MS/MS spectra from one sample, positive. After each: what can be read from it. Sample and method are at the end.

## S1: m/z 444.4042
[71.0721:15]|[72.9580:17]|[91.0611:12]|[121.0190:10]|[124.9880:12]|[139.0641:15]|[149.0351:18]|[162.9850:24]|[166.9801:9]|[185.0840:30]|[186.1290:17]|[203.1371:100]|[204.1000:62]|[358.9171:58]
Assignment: Ion formula C26H54NO4+; adduct and structure open. A better scan would help confirm this. Some main peaks are unassigned, so the spectrum may be mixed. Retention 26.3 min.

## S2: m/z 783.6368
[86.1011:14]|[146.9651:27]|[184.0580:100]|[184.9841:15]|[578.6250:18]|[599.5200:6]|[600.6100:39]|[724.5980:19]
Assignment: Tentative composition C45H88N2O6P+. This ion alone may not settle the call. Some main peaks are unassigned, so the spectrum may be mixed. Retention 26.4 min.

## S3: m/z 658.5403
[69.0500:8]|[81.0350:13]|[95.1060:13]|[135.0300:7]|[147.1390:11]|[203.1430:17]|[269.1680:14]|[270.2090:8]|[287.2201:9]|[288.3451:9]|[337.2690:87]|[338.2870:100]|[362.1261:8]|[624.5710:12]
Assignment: Tentative composition C41H72NO5+. A better scan would help confirm this. Some main peaks are unassigned, so the spectrum may be mixed. Retention 26.5 min.

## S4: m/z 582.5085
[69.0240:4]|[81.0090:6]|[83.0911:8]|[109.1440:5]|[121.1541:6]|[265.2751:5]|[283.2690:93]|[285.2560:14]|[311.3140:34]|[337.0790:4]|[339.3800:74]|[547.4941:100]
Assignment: Tentative composition C35H68NO5+. A better scan would help confirm this. Retention 26.3 min.

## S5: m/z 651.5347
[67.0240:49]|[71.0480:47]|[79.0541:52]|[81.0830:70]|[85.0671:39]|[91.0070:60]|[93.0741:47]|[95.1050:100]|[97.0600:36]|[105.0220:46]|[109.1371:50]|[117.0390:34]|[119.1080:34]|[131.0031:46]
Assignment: Tentative composition C43H71O4+. Retention 26.5 min.

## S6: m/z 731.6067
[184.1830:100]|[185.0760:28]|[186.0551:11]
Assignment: Tentative composition C41H84N2O6P+. Retention 26.4 min.

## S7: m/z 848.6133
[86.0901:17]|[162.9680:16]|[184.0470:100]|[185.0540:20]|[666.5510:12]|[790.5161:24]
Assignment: Tentative composition C49H87NO8P+. A better scan would help confirm this. Some main peaks are unassigned, so the spectrum may be mixed. Retention 26.5 min.

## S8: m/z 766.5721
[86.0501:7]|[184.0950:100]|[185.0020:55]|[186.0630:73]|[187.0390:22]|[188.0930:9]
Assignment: Tentative composition C44H81NO7P+. A better scan would help confirm this. Retention 26.3 min.

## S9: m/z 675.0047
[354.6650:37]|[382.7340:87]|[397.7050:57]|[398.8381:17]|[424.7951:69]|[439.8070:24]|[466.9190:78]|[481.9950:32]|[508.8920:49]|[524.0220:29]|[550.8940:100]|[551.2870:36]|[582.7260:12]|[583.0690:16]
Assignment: Reads as inorganic or metal-containing ion. (p = 0.65). Retention 26.5 min.

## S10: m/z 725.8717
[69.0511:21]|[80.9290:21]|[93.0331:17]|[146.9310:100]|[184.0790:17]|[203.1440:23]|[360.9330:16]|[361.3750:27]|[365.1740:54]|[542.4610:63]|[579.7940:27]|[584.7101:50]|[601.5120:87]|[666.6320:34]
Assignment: Unassigned. Retention 26.4 min.

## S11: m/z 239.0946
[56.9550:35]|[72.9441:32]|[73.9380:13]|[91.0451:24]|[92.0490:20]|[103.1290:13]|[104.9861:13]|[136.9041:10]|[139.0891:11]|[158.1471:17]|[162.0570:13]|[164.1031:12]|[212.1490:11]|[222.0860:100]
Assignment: No confident match or formula. Retention 26.5 min.

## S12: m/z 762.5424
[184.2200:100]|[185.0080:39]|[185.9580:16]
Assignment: Tentative composition C44H77NO7P+. A better scan would help confirm this. Retention 26.5 min.

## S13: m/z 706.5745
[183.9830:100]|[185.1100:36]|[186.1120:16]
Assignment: Ion formula C39H81NO7P+; adduct and structure open. A better scan would help confirm this. Some main peaks are unassigned, so the spectrum may be mixed. Retention 26.5 min.

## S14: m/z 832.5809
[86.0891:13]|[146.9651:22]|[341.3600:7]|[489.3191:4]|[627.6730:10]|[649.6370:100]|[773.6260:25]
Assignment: C46H84NNaO8P+; most likely C46H84NO8P as [M+Na]+. No structure assigned. Class: Glycerophospholipids. A better scan would help confirm this. (p = 0.88). Retention 26.5 min.

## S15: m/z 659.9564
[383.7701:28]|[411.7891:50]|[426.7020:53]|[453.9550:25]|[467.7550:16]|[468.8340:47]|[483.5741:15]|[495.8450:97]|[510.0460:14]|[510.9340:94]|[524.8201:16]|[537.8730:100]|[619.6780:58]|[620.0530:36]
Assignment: Reads as inorganic or metal-containing ion. (p = 0.65). Retention 26.5 min.

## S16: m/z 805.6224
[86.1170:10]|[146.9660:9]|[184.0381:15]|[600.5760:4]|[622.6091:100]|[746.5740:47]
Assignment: Tentative composition C45H87N2NaO6P+. A better scan would help confirm this. Retention 26.5 min.

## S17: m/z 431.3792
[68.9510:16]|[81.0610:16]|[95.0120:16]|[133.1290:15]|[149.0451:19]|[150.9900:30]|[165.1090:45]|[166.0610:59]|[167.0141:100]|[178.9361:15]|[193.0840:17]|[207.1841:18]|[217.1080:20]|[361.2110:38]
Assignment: No annotation. Retention 26.3 min.

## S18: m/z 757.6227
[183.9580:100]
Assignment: Tentative composition C43H86N2O6P+. This ion alone may not settle the call. Some main peaks are unassigned, so the spectrum may be mixed. Retention 26.5 min.

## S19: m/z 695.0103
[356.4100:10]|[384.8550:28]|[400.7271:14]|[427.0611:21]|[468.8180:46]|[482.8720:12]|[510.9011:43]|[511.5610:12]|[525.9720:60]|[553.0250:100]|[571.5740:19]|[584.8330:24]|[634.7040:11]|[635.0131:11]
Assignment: Reads as inorganic or metal-containing ion. (p = 0.65). Retention 26.5 min.

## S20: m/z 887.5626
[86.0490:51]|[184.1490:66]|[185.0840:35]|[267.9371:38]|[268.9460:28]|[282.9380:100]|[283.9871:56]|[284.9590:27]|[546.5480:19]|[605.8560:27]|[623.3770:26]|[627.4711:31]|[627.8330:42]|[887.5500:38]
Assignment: Tentative composition C45H85NaO13P+. This ion alone may not settle the call. Retention 26.6 min.

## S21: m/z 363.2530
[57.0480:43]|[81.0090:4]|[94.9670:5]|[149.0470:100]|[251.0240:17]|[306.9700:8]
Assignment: Tentative composition C22H35O4+. Some main peaks are unassigned, so the spectrum may be mixed. Retention 26.5 min.

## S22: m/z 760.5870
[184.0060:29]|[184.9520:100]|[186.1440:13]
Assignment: Ion formula C42H83NO8P+; adduct and structure open. A better scan would help confirm this. Retention 26.4 min.

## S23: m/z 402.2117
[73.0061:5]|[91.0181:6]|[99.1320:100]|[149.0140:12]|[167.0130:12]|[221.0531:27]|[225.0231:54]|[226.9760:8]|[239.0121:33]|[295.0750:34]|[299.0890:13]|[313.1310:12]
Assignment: Reads as siloxane background ion. A better scan would help confirm this. (p = 0.93). Retention 26.4 min.

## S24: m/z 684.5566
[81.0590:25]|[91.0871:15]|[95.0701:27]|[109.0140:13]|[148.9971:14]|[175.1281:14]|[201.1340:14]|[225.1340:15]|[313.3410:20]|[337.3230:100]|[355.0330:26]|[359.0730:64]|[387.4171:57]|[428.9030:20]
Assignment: Tentative composition C43H74NO5+. A better scan would help confirm this. Some main peaks are unassigned, so the spectrum may be mixed. Retention 26.6 min.

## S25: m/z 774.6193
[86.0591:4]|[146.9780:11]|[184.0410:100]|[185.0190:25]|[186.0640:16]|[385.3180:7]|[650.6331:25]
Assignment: Tentative composition C43H86N2O7P+. The selected precursor is its M+1 isotope peak. Retention 26.5 min.

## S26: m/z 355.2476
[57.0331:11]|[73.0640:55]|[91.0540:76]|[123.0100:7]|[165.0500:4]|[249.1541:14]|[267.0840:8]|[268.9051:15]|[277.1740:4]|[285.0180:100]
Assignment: Unassigned. Retention 26.5 min.

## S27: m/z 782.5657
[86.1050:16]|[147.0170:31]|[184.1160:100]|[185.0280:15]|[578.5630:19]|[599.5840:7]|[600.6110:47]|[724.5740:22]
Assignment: Ion formula C42H82NNaO8P+; adduct and structure open. A better scan would help confirm this. Retention 26.3 min.

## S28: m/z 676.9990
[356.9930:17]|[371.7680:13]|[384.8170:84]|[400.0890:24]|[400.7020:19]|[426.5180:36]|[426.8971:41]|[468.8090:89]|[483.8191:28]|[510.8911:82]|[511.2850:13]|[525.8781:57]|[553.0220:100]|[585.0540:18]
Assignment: Reads as inorganic or metal-containing ion. (p = 0.65). Retention 26.5 min.

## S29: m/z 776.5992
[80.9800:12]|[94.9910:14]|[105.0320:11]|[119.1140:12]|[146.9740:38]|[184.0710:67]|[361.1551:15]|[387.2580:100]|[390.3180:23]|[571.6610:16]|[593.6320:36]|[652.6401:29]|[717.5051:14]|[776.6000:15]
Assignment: Tentative composition C42H84N2O8P+. The selected precursor is its M+1 isotope peak. Retention 26.5 min.

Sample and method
Organism or sample type: Homo sapiens
Mass spectrometer: Orbitrap Eclipse
Preparation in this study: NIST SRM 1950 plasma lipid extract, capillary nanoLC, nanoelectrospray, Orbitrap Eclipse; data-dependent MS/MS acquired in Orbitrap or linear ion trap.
Method: MS/MS in quadrupole linear ion trap
Material: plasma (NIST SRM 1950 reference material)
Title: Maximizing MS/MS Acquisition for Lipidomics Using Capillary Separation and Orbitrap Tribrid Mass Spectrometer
Keywords: lipidomics, nanoLC, tribrid instrument
